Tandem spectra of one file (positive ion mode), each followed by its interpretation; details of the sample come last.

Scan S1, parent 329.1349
[84.0809, 16][C5H10N+] [111.0441, 15][C6H7O2+] [138.0553, 19][C7H8NO2+] [142.0864, 16][C7H12NO2+]
[166.0865, 14][C9H12NO2+] [197.0927, 44][C9H13N2O3+] [225.1233, 25][C11H17N2O3+] [233.0929, 14][C12H13N2O3+]
[237.0880, 19][C11H13N2O4+] [239.1038, 40][C11H15N2O4+] [241.0819, 27][C10H13N2O5+] [265.0829, 17][C12H13N2O5+]
[265.1187, 19][C13H17N2O4+] [268.1068, 51][C12H16N2O5+•] [269.1134, 37][C12H17N2O5+] [270.1205, 23][C12H18N2O5+•]
[283.0929, 77][C12H15N2O6+] [283.1292, 122][C13H19N2O5+] [293.0752, 16] [293.1129, 22][C14H17N2O5+]
[294.0985, 19][C14H16NO6+] [296.1006, 44][C13H16N2O6+•] [311.0869, 36] [311.1250, 55][C14H19N2O6+]
[311.1640, 13] [312.1098, 15] [314.1113, 47][C13H18N2O7+•] [329.1357, 1000][precursor]
-> Tentatively CC=C(NC1=C(OC)C(=NCC(=O)O)CC(O)(CO)C1)C(=O)O (C14H20N2O7, [M+H]+). Class: Carboxylic acids and derivatives. RT = 1.0 min.
Structure candidates for C14H20N2O7 [M+H]+, most likely first: CC=C(NC1=C(OC)C(=NCC(=O)O)CC(O)(CO)C1)C(=O)O: 0.53 | COC1=C(NCC(=O)O)CC(=CO)C=C1NC(C(=O)O)C(C)O: 0.09 | none of these: 0.38

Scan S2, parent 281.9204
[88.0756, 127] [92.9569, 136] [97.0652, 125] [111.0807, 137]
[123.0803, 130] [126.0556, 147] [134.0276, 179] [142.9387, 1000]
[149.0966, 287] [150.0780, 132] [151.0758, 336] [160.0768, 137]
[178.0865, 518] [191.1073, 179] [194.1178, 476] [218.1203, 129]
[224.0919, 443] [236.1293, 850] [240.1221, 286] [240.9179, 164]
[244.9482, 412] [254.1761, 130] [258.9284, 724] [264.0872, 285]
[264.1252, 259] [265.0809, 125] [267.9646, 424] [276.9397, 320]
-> No annotation. RT = 0.8 min

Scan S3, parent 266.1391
[84.0811, 9][C5H10N+] [86.0965, 12][C5H12N+] [103.0392, 10][C4H7O3+] [110.0605, 8][C6H8NO+]
[136.0760, 8][C8H10NO+] [138.1278, 14][C9H16N+] [162.0916, 9][C10H12NO+] [164.0709, 10][C9H10NO2+]
[178.0864, 28][C10H12NO2+] [180.1022, 9][C10H14NO2+] [192.1024, 9][C11H14NO2+] [194.1171, 13][C11H16NO2+]
[202.0867, 10][C12H12NO2+] [202.1235, 11][C13H16NO+] [204.1008, 12] [206.1168, 15]
[207.0769, 8] [208.0978, 10][C11H14NO3+] [220.0972, 29][C12H14NO3+] [220.1322, 19]
[222.1137, 15][C12H16NO3+] [230.0816, 10] [230.1183, 10][C14H16NO2+] [248.0550, 12]
[248.0909, 67] [248.1287, 38][C14H18NO3+] [249.1244, 9] [266.1399, 1000][precursor]
-> Composition C14H20NO4+; not identified further. RT = 1.0 min

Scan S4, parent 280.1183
[86.0602, 22][C4H8NO+] [98.0601, 24][C5H8NO+] [118.0502, 33][C4H8NO3+] [120.0810, 19][C8H10N+]
[124.0758, 14][C7H10NO+] [126.0550, 24][C6H8NO2+] [150.0909, 21][C9H12NO+] [162.0918, 18][C10H12NO+]
[166.0533, 14] [174.0915, 15][C11H12NO+] [176.0923, 22][C7H14NO4+] [176.1075, 23][C11H14NO+]
[178.0865, 16][C10H12NO2+] [194.0817, 16][C10H12NO3+] [194.1024, 28] [216.1023, 26][C13H14NO2+]
[218.1165, 27] [220.0971, 27][C12H14NO3+] [234.0771, 18][C12H12NO4+] [234.1108, 32]
[236.1272, 23] [244.0963, 22][C14H14NO3+] [248.1132, 22] [262.0741, 22]
[262.1047, 76] [262.1472, 17] [263.1037, 18] [280.1193, 1000][precursor]
-> Best ion formula, uncertain: C14H18NO5+. RT = 1.0 min.
Structure candidates for C14H17NO5 [M+H]+, most likely first: O=C(O)C1C2C=CC3(CN(CC4CCCO4)C(=O)C13)O2: 0.19 | none of these: 0.81

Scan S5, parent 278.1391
[84.0448, 8][C4H6NO+] [99.0443, 7][C5H7O2+] [124.0758, 7][C7H10NO+] [165.0543, 6][C9H9O3+]
[167.0818, 10] [172.1127, 6][C12H14N+] [188.1076, 6][C12H14NO+] [190.0862, 7][C11H12NO2+]
[213.0872, 7] [214.0867, 7][C13H12NO2+] [216.1021, 6][C13H14NO2+] [216.1391, 10][C14H18NO+]
[218.1183, 11][C13H16NO2+] [232.0971, 14][C13H14NO3+] [232.1339, 22][C14H18NO2+] [234.1132, 8][C13H16NO3+]
[236.1741, 8] [242.0812, 7] [242.1184, 10][C15H16NO2+] [243.0851, 7]
[250.1104, 8] [260.0909, 11] [260.1071, 16] [260.1298, 34]
[260.1656, 9] [261.0909, 12] [261.1253, 16] [278.1400, 1000][precursor]
-> Ion C15H20NO4+, likely [M+H]+ of C15H19NO4; structure open. RT = 1.1 min

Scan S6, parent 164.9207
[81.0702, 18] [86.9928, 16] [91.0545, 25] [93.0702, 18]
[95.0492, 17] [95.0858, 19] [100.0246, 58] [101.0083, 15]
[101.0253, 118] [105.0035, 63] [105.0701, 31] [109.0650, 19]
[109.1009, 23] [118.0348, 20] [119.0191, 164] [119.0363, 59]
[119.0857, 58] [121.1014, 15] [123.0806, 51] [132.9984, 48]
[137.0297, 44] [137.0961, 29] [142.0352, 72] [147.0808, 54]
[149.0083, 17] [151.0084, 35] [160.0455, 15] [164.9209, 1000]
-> Unknown. RT = 0.9 min

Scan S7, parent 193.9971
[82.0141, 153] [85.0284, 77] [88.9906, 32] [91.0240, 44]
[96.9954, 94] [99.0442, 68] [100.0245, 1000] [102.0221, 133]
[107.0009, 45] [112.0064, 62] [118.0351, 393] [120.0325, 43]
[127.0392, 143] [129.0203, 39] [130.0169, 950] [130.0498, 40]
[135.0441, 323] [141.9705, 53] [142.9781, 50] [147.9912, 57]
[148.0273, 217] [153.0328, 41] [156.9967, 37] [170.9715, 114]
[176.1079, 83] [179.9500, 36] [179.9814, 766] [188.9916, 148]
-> Small ions: 127.0392 C6H7O3+. RT = 0.9 min

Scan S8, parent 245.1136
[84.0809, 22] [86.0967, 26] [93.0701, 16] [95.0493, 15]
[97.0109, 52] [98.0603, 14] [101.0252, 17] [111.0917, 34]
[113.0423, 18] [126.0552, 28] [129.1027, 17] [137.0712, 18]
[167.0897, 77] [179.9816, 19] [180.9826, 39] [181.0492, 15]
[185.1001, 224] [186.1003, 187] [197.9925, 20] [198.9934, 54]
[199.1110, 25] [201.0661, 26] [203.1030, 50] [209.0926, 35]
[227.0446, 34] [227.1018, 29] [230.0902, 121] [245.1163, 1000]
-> Precursor loses 2 H2O to 209.0926, C2H2O to 203.1030. Small ions: 137.0712 C7H9N2O+, 129.1027 C6H13N2O+, 126.0552 C6H8NO2+, 111.0917 C6H11N2+, 98.0603 C5H8NO+, 95.0493 C6H7O+, 93.0701 C7H9+, 86.0967 C5H12N+, 84.0809 C5H10N+. RT = 1.0 min

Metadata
Source given for the study: environmental samples
MS platform: Q Exactive
Material: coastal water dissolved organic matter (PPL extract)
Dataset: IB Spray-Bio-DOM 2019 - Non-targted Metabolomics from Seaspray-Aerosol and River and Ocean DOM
